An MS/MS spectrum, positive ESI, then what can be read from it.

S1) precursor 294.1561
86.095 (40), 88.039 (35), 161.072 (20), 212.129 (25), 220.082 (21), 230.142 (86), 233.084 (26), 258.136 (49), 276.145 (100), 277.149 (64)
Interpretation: Precursor loses H2O to 276.145, 2 H2O to 258.136. C12H24NO7+; most likely C12H23NO7 as [M+H]+. No structure assigned. Eluted at 39 s.

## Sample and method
Organism or sample type: Homo sapiens
Acquired on: maXis
Preparation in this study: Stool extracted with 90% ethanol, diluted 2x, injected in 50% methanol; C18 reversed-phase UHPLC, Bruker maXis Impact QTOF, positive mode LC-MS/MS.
Extract: 90% ethanol
Material: stool
Clinical group: rotavirus vaccine non-responder
Treatment: antibiotic use: <1 week
Cesarean delivery: No
Project: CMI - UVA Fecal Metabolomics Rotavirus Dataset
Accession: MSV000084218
